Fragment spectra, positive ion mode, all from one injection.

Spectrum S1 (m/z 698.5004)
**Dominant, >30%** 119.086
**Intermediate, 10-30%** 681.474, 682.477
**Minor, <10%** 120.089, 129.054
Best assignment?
Likely formula C42H64O7 ([M+NH4]+, ion C42H68NO7+). Retention 1207 s.
Candidates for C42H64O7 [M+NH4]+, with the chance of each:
- CCCCCCCCCCCCCCCCCC(=O)OCC(O)C1OC(c2ccc(C)c(C)c2)OC2COC(c3ccc(C)c(C)c3)OC21 0.33
- none of these 0.67
Peak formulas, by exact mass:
- 681.474: C42H65O7+ loss of NH3
- 129.054: C6H9O3+
- 119.086: C9H11+

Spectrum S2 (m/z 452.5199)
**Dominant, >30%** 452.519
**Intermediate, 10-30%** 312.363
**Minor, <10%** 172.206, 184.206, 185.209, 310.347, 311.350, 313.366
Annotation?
Tentatively tris-decyl(methyl)azanium, CCCCCCCCCC[N+](C)(CCCCCCCCCC)CCCCCCCCCC or a related isomer (C31H66N, [M]+). Retention 1160 s.
Candidates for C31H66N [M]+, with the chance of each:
- tris-decyl(methyl)azanium, CCCCCCCCCC[N+](C)(CCCCCCCCCC)CCCCCCCCCC 0.59
- decyl-dimethyl-nonadecylazanium, CCCCCCCCCCCCCCCCCCC[N+](C)(C)CCCCCCCCCC 0.09
- none of these 0.32
Peak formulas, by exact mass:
- 452.519: C31H66N+ precursor
- 312.363: C21H46N+
- 310.347: C21H44N+
- 184.206: C12H26N+
- 172.206: C11H26N+

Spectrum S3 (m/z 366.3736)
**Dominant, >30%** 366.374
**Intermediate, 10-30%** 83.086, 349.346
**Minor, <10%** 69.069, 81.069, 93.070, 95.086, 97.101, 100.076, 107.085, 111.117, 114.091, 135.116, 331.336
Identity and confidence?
Tentatively the lipid FA 24:1 amide (C24H47NO, [M+H]+). Retention 1146 s.
Peak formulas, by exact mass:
- 366.374: C24H48NO+ precursor
- 349.346: C24H45O+ loss of NH3
- 331.336: C24H43+ loss of H2O + NH3
- 135.116: C10H15+
- 114.091: C6H12NO+
- 111.117: C8H15+
- 107.085: C8H11+
- 100.076: C5H10NO+
- 97.101: C7H13+
- 95.086: C7H11+
- 93.070: C7H9+
- 83.086: C6H11+
- 81.069: C6H9+
- 69.069: C5H9+

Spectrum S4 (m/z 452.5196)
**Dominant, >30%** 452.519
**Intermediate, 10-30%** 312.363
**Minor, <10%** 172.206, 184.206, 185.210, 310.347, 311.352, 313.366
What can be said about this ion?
Tentatively tris-decyl(methyl)azanium, CCCCCCCCCC[N+](C)(CCCCCCCCCC)CCCCCCCCCC or a related isomer (C31H66N, [M]+). Likely class: Organonitrogen compounds. Retention 1146 s.
Candidates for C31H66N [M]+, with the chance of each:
- tris-decyl(methyl)azanium, CCCCCCCCCC[N+](C)(CCCCCCCCCC)CCCCCCCCCC 0.59
- decyl-dimethyl-nonadecylazanium, CCCCCCCCCCCCCCCCCCC[N+](C)(C)CCCCCCCCCC 0.09
- none of these 0.32
Peak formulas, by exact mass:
- 452.519: C31H66N+ precursor
- 312.363: C21H46N+
- 310.347: C21H44N+
- 184.206: C12H26N+
- 172.206: C11H26N+

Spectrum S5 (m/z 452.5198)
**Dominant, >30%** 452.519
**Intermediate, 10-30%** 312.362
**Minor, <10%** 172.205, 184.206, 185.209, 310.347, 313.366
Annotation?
Tentatively tris-decyl(methyl)azanium, CCCCCCCCCC[N+](C)(CCCCCCCCCC)CCCCCCCCCC or a related isomer (C31H66N, [M]+). Retention 1177 s.
Candidates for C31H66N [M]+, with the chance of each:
- tris-decyl(methyl)azanium, CCCCCCCCCC[N+](C)(CCCCCCCCCC)CCCCCCCCCC 0.59
- decyl-dimethyl-nonadecylazanium, CCCCCCCCCCCCCCCCCCC[N+](C)(C)CCCCCCCCCC 0.09
- none of these 0.32
Peak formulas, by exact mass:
- 452.519: C31H66N+ precursor
- 312.362: C21H46N+
- 310.347: C21H44N+
- 184.206: C12H26N+
- 172.205: C11H26N+

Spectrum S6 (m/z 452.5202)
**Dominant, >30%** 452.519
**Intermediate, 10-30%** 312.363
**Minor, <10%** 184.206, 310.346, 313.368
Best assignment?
Tentatively tris-decyl(methyl)azanium, CCCCCCCCCC[N+](C)(CCCCCCCCCC)CCCCCCCCCC or a related isomer (C31H66N, [M]+). Retention 1191 s.
Candidates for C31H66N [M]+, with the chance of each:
- tris-decyl(methyl)azanium, CCCCCCCCCC[N+](C)(CCCCCCCCCC)CCCCCCCCCC 0.59
- decyl-dimethyl-nonadecylazanium, CCCCCCCCCCCCCCCCCCC[N+](C)(C)CCCCCCCCCC 0.09
- none of these 0.32
Peak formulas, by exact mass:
- 452.519: C31H66N+ precursor
- 312.363: C21H46N+
- 310.346: C21H44N+
- 184.206: C12H26N+

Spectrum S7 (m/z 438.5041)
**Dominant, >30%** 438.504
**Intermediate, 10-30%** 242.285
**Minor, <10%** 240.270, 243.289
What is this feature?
[M]+ of C30H64N; probably Dimethyl-ditetradecylammonium, CCCCCCCCCCCCCC[N+](C)(C)CCCCCCCCCCCCCC or a near isomer. Retention 1291 s.
Candidates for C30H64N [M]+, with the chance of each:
- Dimethyl-ditetradecylammonium, CCCCCCCCCCCCCC[N+](C)(C)CCCCCCCCCCCCCC 0.80
- dimethyl-bis(12-methyltridecyl)azanium, CC(C)CCCCCCCCCCC[N+](C)(C)CCCCCCCCCCCC(C)C 0.04
- none of these 0.16
Peak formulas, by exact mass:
- 438.504: C30H64N+ precursor
- 242.285: C16H36N+

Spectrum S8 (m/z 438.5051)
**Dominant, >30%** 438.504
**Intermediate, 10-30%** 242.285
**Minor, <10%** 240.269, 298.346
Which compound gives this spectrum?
[M]+ of C30H64N; probably Dimethyl-ditetradecylammonium, CCCCCCCCCCCCCC[N+](C)(C)CCCCCCCCCCCCCC or a near isomer. Retention 1304 s.
Candidates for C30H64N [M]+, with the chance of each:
- Dimethyl-ditetradecylammonium, CCCCCCCCCCCCCC[N+](C)(C)CCCCCCCCCCCCCC 0.80
- none of these 0.20
Peak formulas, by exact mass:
- 438.504: C30H64N+ precursor
- 298.346: C20H44N+
- 242.285: C16H36N+
- 240.269: C16H34N+

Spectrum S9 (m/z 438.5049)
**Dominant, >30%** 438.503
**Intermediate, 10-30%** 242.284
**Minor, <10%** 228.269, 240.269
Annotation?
[M]+ of C30H64N; probably Dimethyl-ditetradecylammonium, CCCCCCCCCCCCCC[N+](C)(C)CCCCCCCCCCCCCC or a near isomer. Likely class: Organonitrogen compounds. Retention 1276 s.
Candidates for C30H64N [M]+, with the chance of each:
- Dimethyl-ditetradecylammonium, CCCCCCCCCCCCCC[N+](C)(C)CCCCCCCCCCCCCC 0.80
- dimethyl-bis(12-methyltridecyl)azanium, CC(C)CCCCCCCCCCC[N+](C)(C)CCCCCCCCCCCC(C)C 0.04
- none of these 0.16
Peak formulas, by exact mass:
- 438.503: C30H64N+ precursor
- 242.284: C16H36N+
- 240.269: C16H34N+
- 228.269: C15H34N+

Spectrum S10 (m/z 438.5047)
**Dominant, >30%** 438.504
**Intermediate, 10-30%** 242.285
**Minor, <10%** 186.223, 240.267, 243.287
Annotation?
Tentatively Dimethyl-ditetradecylammonium, CCCCCCCCCCCCCC[N+](C)(C)CCCCCCCCCCCCCC or a related isomer (C30H64N, [M]+). Likely class: Organonitrogen compounds. Retention 1319 s.
Candidates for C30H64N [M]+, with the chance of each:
- Dimethyl-ditetradecylammonium, CCCCCCCCCCCCCC[N+](C)(C)CCCCCCCCCCCCCC 0.57
- none of these 0.43
Peak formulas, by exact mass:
- 438.504: C30H64N+ precursor
- 242.285: C16H36N+
- 240.267: C16H34N+

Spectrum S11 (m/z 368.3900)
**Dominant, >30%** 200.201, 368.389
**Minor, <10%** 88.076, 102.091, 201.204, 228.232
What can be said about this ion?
[M+H]+ of C24H49NO; probably N-dodecyldodecanamide, CCCCCCCCCCCCNC(=O)CCCCCCCCCCC or a near isomer. Likely class: Fatty Acyls. Retention 1138 s.
Candidates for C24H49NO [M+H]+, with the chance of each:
- N-dodecyldodecanamide, CCCCCCCCCCCCNC(=O)CCCCCCCCCCC 0.72
- N-decyltetradecanamide, CCCCCCCCCCCCCC(=O)NCCCCCCCCCC 0.03
- none of these 0.25
Peak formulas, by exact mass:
- 368.389: C24H50NO+ precursor
- 228.232: C14H30NO+
- 200.201: C12H26NO+
- 102.091: C5H12NO+
- 88.076: C4H10NO+

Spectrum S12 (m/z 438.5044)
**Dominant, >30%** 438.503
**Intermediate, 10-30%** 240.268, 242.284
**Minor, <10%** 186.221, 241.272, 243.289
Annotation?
Tentatively Dimethyl-ditetradecylammonium, CCCCCCCCCCCCCC[N+](C)(C)CCCCCCCCCCCCCC or a related isomer (C30H64N, [M]+). Retention 1274 s.
Candidates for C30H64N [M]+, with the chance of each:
- Dimethyl-ditetradecylammonium, CCCCCCCCCCCCCC[N+](C)(C)CCCCCCCCCCCCCC 0.57
- none of these 0.43
Peak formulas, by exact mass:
- 438.503: C30H64N+ precursor
- 242.284: C16H36N+
- 240.268: C16H34N+
- 186.221: C12H28N+

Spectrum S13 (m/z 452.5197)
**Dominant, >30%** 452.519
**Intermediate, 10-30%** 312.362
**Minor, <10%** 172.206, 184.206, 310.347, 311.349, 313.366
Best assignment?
Tentatively tris-decyl(methyl)azanium, CCCCCCCCCC[N+](C)(CCCCCCCCCC)CCCCCCCCCC or a related isomer (C31H66N, [M]+). Likely class: Organonitrogen compounds. Retention 1163 s.
Candidates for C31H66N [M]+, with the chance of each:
- tris-decyl(methyl)azanium, CCCCCCCCCC[N+](C)(CCCCCCCCCC)CCCCCCCCCC 0.59
- decyl-dimethyl-nonadecylazanium, CCCCCCCCCCCCCCCCCCC[N+](C)(C)CCCCCCCCCC 0.09
- none of these 0.32
Peak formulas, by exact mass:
- 452.519: C31H66N+ precursor
- 312.362: C21H46N+
- 310.347: C21H44N+
- 184.206: C12H26N+
- 172.206: C11H26N+

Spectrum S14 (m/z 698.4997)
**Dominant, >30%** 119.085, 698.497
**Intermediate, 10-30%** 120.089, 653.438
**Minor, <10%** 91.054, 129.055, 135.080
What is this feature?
Best ion formula, uncertain: C42H68NO7+. This scan alone may not settle the call. Retention 1160 s.
Candidates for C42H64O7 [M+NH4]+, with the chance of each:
- CCCCCCCCCCCCCCCCCC(=O)OCC(O)C1OC(c2ccc(C)c(C)c2)OC2COC(c3ccc(C)c(C)c3)OC21 0.21
- none of these 0.79
Peak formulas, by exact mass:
- 698.497: C42H68NO7+ precursor
- 135.080: C9H11O+
- 129.055: C6H9O3+
- 119.085: C9H11+
- 91.054: C7H7+

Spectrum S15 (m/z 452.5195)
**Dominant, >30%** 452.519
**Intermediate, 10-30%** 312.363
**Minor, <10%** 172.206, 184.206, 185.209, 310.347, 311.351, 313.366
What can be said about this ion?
Tentatively tris-decyl(methyl)azanium, CCCCCCCCCC[N+](C)(CCCCCCCCCC)CCCCCCCCCC or a related isomer (C31H66N, [M]+). Retention 1148 s.
Candidates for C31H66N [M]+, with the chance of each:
- tris-decyl(methyl)azanium, CCCCCCCCCC[N+](C)(CCCCCCCCCC)CCCCCCCCCC 0.59
- decyl-dimethyl-nonadecylazanium, CCCCCCCCCCCCCCCCCCC[N+](C)(C)CCCCCCCCCC 0.09
- none of these 0.32
Peak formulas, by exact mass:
- 452.519: C31H66N+ precursor
- 312.363: C21H46N+
- 310.347: C21H44N+
- 184.206: C12H26N+
- 172.206: C11H26N+

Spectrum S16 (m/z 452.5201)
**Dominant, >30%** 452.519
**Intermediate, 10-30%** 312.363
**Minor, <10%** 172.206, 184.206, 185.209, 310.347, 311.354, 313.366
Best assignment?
Tentatively tris-decyl(methyl)azanium, CCCCCCCCCC[N+](C)(CCCCCCCCCC)CCCCCCCCCC or a related isomer (C31H66N, [M]+). Likely class: Organonitrogen compounds. Retention 1174 s.
Candidates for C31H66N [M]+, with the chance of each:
- tris-decyl(methyl)azanium, CCCCCCCCCC[N+](C)(CCCCCCCCCC)CCCCCCCCCC 0.59
- decyl-dimethyl-nonadecylazanium, CCCCCCCCCCCCCCCCCCC[N+](C)(C)CCCCCCCCCC 0.09
- none of these 0.32
Peak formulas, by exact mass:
- 452.519: C31H66N+ precursor
- 312.363: C21H46N+
- 310.347: C21H44N+
- 184.206: C12H26N+
- 172.206: C11H26N+

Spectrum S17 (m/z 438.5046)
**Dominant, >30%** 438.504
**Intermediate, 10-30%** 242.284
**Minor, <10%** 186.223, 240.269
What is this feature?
Tentatively Dimethyl-ditetradecylammonium, CCCCCCCCCCCCCC[N+](C)(C)CCCCCCCCCCCCCC or a related isomer (C30H64N, [M]+). Retention 1317 s.
Candidates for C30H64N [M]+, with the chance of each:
- Dimethyl-ditetradecylammonium, CCCCCCCCCCCCCC[N+](C)(C)CCCCCCCCCCCCCC 0.57
- none of these 0.43
Peak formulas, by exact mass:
- 438.504: C30H64N+ precursor
- 242.284: C16H36N+
- 240.269: C16H34N+

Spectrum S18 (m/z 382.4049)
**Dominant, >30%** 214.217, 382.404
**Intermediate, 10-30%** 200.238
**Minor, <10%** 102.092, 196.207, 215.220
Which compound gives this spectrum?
Likely formula C25H51NO ([M+H]+, ion C25H52NO+). Retention 1220 s.
Candidates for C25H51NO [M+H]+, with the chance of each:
- N-dodecyl-N-methyldodecanamide, CCCCCCCCCCCCN(C)C(=O)CCCCCCCCCCC 0.48
- N-dodecyltridecanamide, CCCCCCCCCCCCNC(=O)CCCCCCCCCCCC 0.09
- N-dodecyl-11-methyldodecanamide, CCCCCCCCCCCCNC(=O)CCCCCCCCCC(C)C 0.04
- none of these 0.39
Peak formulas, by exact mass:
- 382.404: C25H52NO+ precursor
- 214.217: C13H28NO+
- 200.238: C13H30N+
- 196.207: C13H26N+

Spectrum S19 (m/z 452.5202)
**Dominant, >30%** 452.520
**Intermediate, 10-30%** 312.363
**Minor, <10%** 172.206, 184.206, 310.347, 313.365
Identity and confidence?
Tentatively tris-decyl(methyl)azanium, CCCCCCCCCC[N+](C)(CCCCCCCCCC)CCCCCCCCCC or a related isomer (C31H66N, [M]+). Retention 1190 s.
Candidates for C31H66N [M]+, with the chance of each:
- tris-decyl(methyl)azanium, CCCCCCCCCC[N+](C)(CCCCCCCCCC)CCCCCCCCCC 0.59
- decyl-dimethyl-nonadecylazanium, CCCCCCCCCCCCCCCCCCC[N+](C)(C)CCCCCCCCCC 0.09
- none of these 0.32
Peak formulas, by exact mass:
- 452.520: C31H66N+ precursor
- 312.363: C21H46N+
- 310.347: C21H44N+
- 184.206: C12H26N+
- 172.206: C11H26N+

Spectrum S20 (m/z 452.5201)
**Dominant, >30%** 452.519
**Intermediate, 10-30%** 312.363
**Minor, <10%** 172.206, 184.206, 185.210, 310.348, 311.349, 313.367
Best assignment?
Tentatively tris-decyl(methyl)azanium, CCCCCCCCCC[N+](C)(CCCCCCCCCC)CCCCCCCCCC or a related isomer (C31H66N, [M]+). Retention 1121 s.
Candidates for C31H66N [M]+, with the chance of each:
- tris-decyl(methyl)azanium, CCCCCCCCCC[N+](C)(CCCCCCCCCC)CCCCCCCCCC 0.38
- none of these 0.62
Peak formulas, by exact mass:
- 452.519: C31H66N+ precursor
- 312.363: C21H46N+
- 310.348: C21H44N+
- 184.206: C12H26N+
- 172.206: C11H26N+

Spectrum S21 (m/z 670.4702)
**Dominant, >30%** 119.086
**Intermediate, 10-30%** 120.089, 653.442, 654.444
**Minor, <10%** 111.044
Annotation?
Best ion formula, uncertain: C40H64NO7+. Retention 1163 s.
Peak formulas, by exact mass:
- 653.442: C40H61O7+ loss of NH3
- 119.086: C9H11+
- 111.044: C6H7O2+

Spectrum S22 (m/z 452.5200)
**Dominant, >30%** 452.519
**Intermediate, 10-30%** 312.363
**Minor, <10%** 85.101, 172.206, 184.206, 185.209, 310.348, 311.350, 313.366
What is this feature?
Tentatively tris-decyl(methyl)azanium, CCCCCCCCCC[N+](C)(CCCCCCCCCC)CCCCCCCCCC or a related isomer (C31H66N, [M]+). Retention 1176 s.
Candidates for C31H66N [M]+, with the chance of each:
- tris-decyl(methyl)azanium, CCCCCCCCCC[N+](C)(CCCCCCCCCC)CCCCCCCCCC 0.59
- decyl-dimethyl-nonadecylazanium, CCCCCCCCCCCCCCCCCCC[N+](C)(C)CCCCCCCCCC 0.09
- none of these 0.32
Peak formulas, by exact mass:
- 452.519: C31H66N+ precursor
- 312.363: C21H46N+
- 310.348: C21H44N+
- 184.206: C12H26N+
- 172.206: C11H26N+

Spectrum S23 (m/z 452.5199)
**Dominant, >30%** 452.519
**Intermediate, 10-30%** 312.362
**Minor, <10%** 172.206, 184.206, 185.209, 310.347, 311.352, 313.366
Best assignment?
Tentatively tris-decyl(methyl)azanium, CCCCCCCCCC[N+](C)(CCCCCCCCCC)CCCCCCCCCC or a related isomer (C31H66N, [M]+). Likely class: Organonitrogen compounds. Retention 1161 s.
Candidates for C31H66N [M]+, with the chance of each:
- tris-decyl(methyl)azanium, CCCCCCCCCC[N+](C)(CCCCCCCCCC)CCCCCCCCCC 0.59
- decyl-dimethyl-nonadecylazanium, CCCCCCCCCCCCCCCCCCC[N+](C)(C)CCCCCCCCCC 0.09
- none of these 0.32
Peak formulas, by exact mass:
- 452.519: C31H66N+ precursor
- 312.362: C21H46N+
- 310.347: C21H44N+
- 184.206: C12H26N+
- 172.206: C11H26N+

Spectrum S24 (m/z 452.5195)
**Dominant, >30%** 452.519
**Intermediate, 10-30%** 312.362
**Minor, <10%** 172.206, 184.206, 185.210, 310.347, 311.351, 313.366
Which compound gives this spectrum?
Tentatively tris-decyl(methyl)azanium, CCCCCCCCCC[N+](C)(CCCCCCCCCC)CCCCCCCCCC or a related isomer (C31H66N, [M]+). Retention 1129 s.
Candidates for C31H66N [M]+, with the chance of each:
- tris-decyl(methyl)azanium, CCCCCCCCCC[N+](C)(CCCCCCCCCC)CCCCCCCCCC 0.59
- decyl-dimethyl-nonadecylazanium, CCCCCCCCCCCCCCCCCCC[N+](C)(C)CCCCCCCCCC 0.09
- none of these 0.32
Peak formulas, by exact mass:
- 452.519: C31H66N+ precursor
- 312.362: C21H46N+
- 310.347: C21H44N+
- 184.206: C12H26N+
- 172.206: C11H26N+

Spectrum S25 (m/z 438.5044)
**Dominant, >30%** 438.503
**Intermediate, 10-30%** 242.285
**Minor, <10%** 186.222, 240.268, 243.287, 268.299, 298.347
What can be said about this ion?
Tentatively Dimethyl-ditetradecylammonium, CCCCCCCCCCCCCC[N+](C)(C)CCCCCCCCCCCCCC or a related isomer (C30H64N, [M]+). Retention 1305 s.
Candidates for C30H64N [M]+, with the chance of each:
- Dimethyl-ditetradecylammonium, CCCCCCCCCCCCCC[N+](C)(C)CCCCCCCCCCCCCC 0.57
- none of these 0.43
Peak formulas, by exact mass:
- 438.503: C30H64N+ precursor
- 298.347: C20H44N+
- 268.299: C18H38N+
- 242.285: C16H36N+
- 240.268: C16H34N+
- 186.222: C12H28N+

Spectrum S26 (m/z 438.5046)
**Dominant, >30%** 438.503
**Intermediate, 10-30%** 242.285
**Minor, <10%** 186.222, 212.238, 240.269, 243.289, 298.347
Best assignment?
Tentatively Dimethyl-ditetradecylammonium, CCCCCCCCCCCCCC[N+](C)(C)CCCCCCCCCCCCCC or a related isomer (C30H64N, [M]+). Retention 1320 s.
Candidates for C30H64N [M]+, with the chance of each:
- Dimethyl-ditetradecylammonium, CCCCCCCCCCCCCC[N+](C)(C)CCCCCCCCCCCCCC 0.56
- none of these 0.44
Peak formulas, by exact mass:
- 438.503: C30H64N+ precursor
- 298.347: C20H44N+
- 242.285: C16H36N+
- 240.269: C16H34N+
- 212.238: C14H30N+
- 186.222: C12H28N+

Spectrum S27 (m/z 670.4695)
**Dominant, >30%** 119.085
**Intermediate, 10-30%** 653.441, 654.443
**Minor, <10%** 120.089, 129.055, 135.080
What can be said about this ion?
Best ion formula, uncertain: C40H64NO7+. Retention 1160 s.
Peak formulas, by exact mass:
- 653.441: C40H61O7+ loss of NH3
- 135.080: C9H11O+
- 129.055: C6H9O3+
- 119.085: C9H11+

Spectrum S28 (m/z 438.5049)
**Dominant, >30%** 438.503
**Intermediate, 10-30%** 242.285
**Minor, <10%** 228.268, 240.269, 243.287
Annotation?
Composition C30H64N+; not identified further. This scan alone may not settle the call. Retention 1277 s.

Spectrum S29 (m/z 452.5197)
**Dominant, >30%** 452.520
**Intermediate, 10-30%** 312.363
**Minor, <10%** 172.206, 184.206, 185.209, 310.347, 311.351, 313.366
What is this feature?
Tentatively tris-decyl(methyl)azanium, CCCCCCCCCC[N+](C)(CCCCCCCCCC)CCCCCCCCCC or a related isomer (C31H66N, [M]+). Retention 1131 s.
Candidates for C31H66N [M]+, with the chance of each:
- tris-decyl(methyl)azanium, CCCCCCCCCC[N+](C)(CCCCCCCCCC)CCCCCCCCCC 0.59
- decyl-dimethyl-nonadecylazanium, CCCCCCCCCCCCCCCCCCC[N+](C)(C)CCCCCCCCCC 0.09
- none of these 0.32
Peak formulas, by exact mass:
- 452.520: C31H66N+ precursor
- 312.363: C21H46N+
- 310.347: C21H44N+
- 184.206: C12H26N+
- 172.206: C11H26N+

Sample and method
Mass spectrometer: impact
Sample: run type: blank
Study: Burkholderia trimethoprim LB
MassIVE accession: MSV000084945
